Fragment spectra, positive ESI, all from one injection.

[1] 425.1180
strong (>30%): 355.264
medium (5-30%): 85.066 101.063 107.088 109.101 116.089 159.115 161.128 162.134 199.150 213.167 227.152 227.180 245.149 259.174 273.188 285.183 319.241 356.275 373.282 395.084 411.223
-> Ion formula probably C21H22NaO8+. This scan alone may not settle the call. Much of the strong signal is not assigned to this ion. tR 297 s.

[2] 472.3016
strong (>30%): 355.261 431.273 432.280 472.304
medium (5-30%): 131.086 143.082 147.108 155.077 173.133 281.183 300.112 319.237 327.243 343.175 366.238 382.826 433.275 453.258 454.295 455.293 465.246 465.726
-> Ion formula probably C26H43NNaO5+. This scan alone may not settle the call. tR 299 s.

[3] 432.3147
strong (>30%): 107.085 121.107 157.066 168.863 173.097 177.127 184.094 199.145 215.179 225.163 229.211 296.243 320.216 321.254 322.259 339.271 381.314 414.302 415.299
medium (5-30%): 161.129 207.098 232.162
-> Fragments with one fitting formula: 107.085 C8H11+. tR 306 s.

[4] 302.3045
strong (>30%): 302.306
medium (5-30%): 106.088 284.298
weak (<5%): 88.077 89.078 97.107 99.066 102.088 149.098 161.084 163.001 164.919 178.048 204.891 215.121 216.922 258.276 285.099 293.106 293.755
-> Ion formula probably C18H40NO2+. tR 306 s.

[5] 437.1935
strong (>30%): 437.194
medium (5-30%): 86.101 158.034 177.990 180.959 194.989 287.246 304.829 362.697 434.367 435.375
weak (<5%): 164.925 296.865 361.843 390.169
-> Ion formula probably C24H30NaO6+. This scan alone may not settle the call. tR 330 s.

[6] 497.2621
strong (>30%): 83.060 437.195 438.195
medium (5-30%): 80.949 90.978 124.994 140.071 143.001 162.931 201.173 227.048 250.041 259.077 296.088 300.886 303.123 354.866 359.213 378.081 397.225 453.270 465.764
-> Fragments with one fitting formula: 140.071 C7H10NO2+, 83.060 C4H7N2+. tR 333 s.

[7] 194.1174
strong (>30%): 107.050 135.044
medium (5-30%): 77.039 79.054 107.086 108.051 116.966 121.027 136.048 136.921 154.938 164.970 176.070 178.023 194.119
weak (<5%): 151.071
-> Composition C11H16NO2+; not identified further. This scan alone may not settle the call. tR 337 s.

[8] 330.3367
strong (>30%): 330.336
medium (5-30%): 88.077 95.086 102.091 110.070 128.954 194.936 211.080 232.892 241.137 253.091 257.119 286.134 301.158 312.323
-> Ion formula probably C20H44NO2+. tR 347 s.

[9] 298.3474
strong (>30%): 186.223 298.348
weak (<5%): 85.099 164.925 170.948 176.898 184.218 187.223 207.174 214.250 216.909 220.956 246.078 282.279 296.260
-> Composition C20H44N+; not identified further. This scan alone may not settle the call. tR 349 s.

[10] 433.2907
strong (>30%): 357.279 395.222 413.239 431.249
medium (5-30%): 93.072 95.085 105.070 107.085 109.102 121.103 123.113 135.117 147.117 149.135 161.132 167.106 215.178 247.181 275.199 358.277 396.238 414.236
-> Ion formula probably C24H42NaO5+. Another ion of the same compound would help confirm this. Much of the strong signal is not assigned to this ion. tR 358 s.

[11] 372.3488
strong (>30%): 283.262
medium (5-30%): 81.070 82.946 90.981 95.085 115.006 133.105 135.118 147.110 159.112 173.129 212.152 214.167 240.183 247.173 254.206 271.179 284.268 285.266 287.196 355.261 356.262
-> Ion formula probably C22H46NO3+. (p = 0.54). tR 369 s.
Peak assignments: 81.070 C6H9+; 95.085 C7H11+; 283.262 C18H35O2+

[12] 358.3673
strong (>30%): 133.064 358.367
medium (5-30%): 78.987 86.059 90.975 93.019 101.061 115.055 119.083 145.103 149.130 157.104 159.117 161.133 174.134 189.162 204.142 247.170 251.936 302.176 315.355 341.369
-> Composition C22H48NO2+; not identified further. This scan alone may not settle the call. Much of the strong signal is not assigned to this ion. tR 376 s.

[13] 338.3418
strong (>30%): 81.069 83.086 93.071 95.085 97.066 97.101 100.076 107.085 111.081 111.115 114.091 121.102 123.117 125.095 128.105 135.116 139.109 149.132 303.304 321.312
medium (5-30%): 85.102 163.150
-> C22H44NO+; most likely C22H43NO as [M+H]+. No structure assigned. Class: Fatty Acyls. (p = 0.96). tR 383 s.
Peak assignments: 81.069 C6H9+; 83.086 C6H11+; 85.102 C6H13+; 95.085 C7H11+; 97.101 C7H13+; 100.076 C5H10NO+; 107.085 C8H11+; 114.091 C6H12NO+; 123.117 C9H15+; 125.095 C8H13O+; 135.116 C10H15+; 149.132 C11H17+; 303.304 C22H39+

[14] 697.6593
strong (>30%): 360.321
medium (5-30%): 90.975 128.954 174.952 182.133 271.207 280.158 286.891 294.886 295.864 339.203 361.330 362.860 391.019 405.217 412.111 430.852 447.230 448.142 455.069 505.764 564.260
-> Composition C44H86N2NaO2+; not identified further. This scan alone may not settle the call. tR 385 s.

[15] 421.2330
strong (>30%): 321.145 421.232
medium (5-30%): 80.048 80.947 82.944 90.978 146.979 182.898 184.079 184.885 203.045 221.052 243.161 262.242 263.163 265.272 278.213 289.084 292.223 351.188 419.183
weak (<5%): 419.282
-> Tentatively Tri(butoxyethyl)phosphate, CCCCOCCOP(=O)(OCCOCCCC)OCCOCCCC (C18H39O7P, [M+Na]+). tR 387 s.

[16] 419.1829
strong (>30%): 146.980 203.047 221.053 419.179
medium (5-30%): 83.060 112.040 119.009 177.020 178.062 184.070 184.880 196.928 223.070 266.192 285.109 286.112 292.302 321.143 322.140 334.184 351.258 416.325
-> Fragments with one fitting formula: 112.040 C5H6NO2+, 83.060 C4H7N2+. tR 388 s.

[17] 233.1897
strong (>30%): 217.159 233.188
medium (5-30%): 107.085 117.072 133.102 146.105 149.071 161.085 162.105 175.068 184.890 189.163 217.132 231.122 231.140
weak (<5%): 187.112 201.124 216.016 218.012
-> Ion formula probably C16H25O+. (p = 0.56). tR 396 s.
Peak assignments: 107.085 C8H11+; 189.163 C14H21+; 217.159 C15H21O+; 233.188 C16H25O+ precursor

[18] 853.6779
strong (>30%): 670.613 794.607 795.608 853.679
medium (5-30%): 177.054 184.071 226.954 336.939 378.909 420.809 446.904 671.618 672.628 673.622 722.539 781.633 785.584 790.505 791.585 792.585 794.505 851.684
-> Likely the lipid SM 42:1;O3 (C47H95N2O7P, [M+Na]+). (p = 0.76). tR 398 s.
Peak assignments: 794.607 C44H86NNaO7P+; 853.679 C47H95N2NaO7P+ precursor

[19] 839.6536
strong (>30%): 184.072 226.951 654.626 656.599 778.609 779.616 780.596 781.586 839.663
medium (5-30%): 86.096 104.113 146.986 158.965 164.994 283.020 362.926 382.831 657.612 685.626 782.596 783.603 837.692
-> Fragments with one fitting formula: 86.096 C5H12N+. tR 400 s.

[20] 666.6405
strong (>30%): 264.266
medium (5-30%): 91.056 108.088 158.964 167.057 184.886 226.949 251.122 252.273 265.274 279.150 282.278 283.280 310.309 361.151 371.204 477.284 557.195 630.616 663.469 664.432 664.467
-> Ion formula probably C42H84NO4+. tR 401 s.

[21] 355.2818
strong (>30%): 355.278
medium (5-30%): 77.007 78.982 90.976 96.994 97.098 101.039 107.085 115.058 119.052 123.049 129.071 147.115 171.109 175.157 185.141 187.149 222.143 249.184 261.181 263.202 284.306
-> Fragments with one fitting formula: 107.085 C8H11+, 101.039 C8H5+. tR 402 s.

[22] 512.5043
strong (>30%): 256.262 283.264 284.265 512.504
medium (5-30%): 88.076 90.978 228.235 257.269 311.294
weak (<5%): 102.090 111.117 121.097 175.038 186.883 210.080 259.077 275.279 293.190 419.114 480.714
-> Composition C32H66NO3+; not identified further. This scan alone may not settle the call. (p = 0.96). tR 404 s.
Peak assignments: 88.076 C4H10NO+; 256.262 C16H34NO+; 283.264 C18H35O2+; 311.294 C20H39O2+; 512.504 C32H66NO3+ precursor

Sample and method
Sample origin: Cutibacterium acnes
Mass spectrometer: maXis
Sample metadata: material: bacterial culture; strain: Propionibacterium acnes HL110PA1; time: 72 h anaerobic incubation; medium: fecal culture medium with bile salts; method: polar C18 reverse phase, positive ESI, maXis Q-ToF; extract: methanol
Title: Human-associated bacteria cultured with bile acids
